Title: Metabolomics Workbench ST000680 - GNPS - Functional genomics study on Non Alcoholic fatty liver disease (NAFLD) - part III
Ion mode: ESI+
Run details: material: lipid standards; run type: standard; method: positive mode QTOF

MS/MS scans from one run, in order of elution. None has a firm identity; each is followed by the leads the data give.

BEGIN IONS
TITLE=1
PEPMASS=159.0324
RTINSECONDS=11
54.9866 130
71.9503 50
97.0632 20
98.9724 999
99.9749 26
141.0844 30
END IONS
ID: Reads as inorganic or metal-containing ion. Confidence 0.80.

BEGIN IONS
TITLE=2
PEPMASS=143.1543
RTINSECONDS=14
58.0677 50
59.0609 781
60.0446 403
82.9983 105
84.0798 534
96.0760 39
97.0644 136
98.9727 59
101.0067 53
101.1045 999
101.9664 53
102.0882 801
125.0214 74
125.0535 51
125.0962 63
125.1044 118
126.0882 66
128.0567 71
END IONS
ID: Mass differences fit C3H9N to 84.0798. Small ions: 59.0609 C2H7N2+.

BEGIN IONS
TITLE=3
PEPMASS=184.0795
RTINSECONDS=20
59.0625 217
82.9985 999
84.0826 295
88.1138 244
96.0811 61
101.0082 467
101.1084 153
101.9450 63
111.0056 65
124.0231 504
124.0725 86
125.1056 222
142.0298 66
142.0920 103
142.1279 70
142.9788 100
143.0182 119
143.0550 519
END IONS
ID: Small ions: 96.0811 C6H10N+.

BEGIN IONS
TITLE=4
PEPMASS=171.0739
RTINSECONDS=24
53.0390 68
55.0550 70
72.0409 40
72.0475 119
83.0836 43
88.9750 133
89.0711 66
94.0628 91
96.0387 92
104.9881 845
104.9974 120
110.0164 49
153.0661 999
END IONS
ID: Small ions: 89.0711 C3H9N2O+.

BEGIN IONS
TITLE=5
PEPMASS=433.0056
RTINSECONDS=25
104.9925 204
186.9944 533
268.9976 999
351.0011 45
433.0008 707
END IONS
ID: Probably not a sample metabolite as such: salt cluster ion, C10H15O10Na6+. Confidence 0.83.

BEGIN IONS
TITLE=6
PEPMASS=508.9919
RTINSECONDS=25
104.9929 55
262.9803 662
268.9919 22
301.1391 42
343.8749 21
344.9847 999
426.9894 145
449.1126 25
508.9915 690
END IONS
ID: Reads as inorganic or metal-containing ion. Confidence 0.80.

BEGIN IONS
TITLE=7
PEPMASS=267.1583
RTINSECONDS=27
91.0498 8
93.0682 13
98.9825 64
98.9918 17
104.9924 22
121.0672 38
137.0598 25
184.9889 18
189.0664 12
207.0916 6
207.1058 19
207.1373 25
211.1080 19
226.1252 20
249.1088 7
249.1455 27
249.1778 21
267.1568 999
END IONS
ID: Mass differences fit C2H4O2 to 207.1373. Small ions: 137.0598 C8H9O2+.

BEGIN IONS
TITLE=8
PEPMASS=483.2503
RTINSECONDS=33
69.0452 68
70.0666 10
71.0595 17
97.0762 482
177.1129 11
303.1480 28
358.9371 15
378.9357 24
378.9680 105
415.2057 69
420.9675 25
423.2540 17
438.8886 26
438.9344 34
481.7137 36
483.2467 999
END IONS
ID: Small ions: 97.0762 C5H9N2+, 69.0452 C3H5N2+.

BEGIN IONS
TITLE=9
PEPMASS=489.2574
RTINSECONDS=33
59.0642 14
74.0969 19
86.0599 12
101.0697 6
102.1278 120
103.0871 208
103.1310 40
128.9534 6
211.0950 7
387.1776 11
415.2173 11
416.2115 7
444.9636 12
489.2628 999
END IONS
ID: Small ions: 103.0871 C4H11N2O+, 102.1278 C6H16N+, 86.0599 C4H8NO+, 74.0969 C4H12N+.

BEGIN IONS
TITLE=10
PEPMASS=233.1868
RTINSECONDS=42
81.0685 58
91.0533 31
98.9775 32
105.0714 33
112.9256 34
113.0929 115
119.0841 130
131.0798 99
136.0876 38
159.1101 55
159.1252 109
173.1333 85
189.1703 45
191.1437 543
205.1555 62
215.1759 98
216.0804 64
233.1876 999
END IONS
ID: Mass differences fit H2O to 215.1759, C2H4 to 205.1555.

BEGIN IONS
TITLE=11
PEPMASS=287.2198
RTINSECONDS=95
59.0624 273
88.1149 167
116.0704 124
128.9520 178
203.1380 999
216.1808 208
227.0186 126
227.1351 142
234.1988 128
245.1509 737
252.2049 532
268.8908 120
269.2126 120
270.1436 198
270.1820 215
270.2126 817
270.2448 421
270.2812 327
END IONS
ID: Not annotated.

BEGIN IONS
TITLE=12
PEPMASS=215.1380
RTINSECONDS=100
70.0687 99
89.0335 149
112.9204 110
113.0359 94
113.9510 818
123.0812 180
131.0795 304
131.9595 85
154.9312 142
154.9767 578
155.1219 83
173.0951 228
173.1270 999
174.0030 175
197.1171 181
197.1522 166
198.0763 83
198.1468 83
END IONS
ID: Mass differences fit C2H2O to 173.1270.

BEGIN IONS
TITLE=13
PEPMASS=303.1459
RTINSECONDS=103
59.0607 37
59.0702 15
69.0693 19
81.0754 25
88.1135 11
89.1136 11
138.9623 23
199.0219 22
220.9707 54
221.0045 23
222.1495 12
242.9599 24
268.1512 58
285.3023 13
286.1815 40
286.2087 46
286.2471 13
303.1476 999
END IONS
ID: Small ions: 69.0693 C5H9+, 59.0607 C2H7N2+.

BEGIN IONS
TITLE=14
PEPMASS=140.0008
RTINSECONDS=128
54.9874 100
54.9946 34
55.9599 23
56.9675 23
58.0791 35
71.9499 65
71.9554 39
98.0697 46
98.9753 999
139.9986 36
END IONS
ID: Reads as inorganic or metal-containing ion. Confidence 0.80.

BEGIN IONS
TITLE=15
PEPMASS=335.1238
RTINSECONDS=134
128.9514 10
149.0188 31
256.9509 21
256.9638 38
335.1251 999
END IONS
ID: Tentative composition C19H20NaO4+. Another ion of the same compound would help confirm this.

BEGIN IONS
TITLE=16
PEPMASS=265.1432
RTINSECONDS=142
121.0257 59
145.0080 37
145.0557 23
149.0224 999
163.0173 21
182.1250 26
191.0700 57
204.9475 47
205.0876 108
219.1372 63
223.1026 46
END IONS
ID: Tentative composition C15H21O4+. The call may need more than this one scan. Confidence 0.61.
Structure candidates for C15H20O4 [M+H]+, most likely first: CCCCOC(=O)c1ccccc1C(=O)OCCC: 24% | something else: 76%

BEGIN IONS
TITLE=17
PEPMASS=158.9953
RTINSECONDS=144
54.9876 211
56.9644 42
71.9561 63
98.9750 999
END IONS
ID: Reads as inorganic or metal-containing ion. Confidence 0.80.

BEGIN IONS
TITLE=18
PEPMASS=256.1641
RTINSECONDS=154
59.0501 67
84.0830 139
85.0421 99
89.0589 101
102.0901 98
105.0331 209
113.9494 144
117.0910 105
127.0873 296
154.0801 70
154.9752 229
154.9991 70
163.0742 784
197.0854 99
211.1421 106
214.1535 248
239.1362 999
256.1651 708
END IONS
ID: Mass differences fit NH3 to 239.1362, C2H2O to 214.1535, CH3NO to 211.1421. Small ions: 117.0910 C6H13O2+.

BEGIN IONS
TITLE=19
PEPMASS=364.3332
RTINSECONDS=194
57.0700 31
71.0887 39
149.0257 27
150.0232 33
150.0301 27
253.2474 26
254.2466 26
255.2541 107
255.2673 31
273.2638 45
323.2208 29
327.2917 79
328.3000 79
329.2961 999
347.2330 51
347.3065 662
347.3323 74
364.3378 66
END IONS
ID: Tentative composition C20H44NO4+. The selected precursor is its M+2 isotope peak.

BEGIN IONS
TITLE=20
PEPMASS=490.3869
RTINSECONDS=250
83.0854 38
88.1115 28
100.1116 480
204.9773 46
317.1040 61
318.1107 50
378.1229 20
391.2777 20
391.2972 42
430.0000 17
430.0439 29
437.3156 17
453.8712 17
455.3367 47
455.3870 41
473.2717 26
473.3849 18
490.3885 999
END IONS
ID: Small ions: 100.1116 C6H14N+, 88.1115 C5H14N+, 83.0854 C6H11+.

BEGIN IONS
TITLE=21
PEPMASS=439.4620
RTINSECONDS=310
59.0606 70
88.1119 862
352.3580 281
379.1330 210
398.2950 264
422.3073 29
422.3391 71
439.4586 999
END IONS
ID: Small ions: 88.1119 C5H14N+, 59.0606 C2H7N2+.

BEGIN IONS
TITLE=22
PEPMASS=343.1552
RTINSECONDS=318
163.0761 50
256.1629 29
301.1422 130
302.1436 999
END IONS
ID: Tentative composition C20H23O5+. Much of the strong signal is not assigned to this ion.

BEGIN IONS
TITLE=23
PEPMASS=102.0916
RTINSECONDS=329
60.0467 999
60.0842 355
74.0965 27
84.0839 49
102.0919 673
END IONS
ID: Tentative composition C5H12NO+.

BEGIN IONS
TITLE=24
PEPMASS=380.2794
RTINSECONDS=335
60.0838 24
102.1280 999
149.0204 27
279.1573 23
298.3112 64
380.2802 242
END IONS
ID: Tentative formulas, best first: C22H38NO4+, score 0.70. Top candidate: [M+H]+ of C22H37NO4. Small ions: 102.1280 C6H16N+.

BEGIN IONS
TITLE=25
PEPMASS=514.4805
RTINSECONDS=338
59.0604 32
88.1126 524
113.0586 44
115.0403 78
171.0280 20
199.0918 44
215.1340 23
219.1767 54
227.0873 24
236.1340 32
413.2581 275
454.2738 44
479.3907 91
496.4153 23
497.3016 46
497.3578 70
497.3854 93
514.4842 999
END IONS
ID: Small ions: 88.1126 C5H14N+, 59.0604 C2H7N2+.
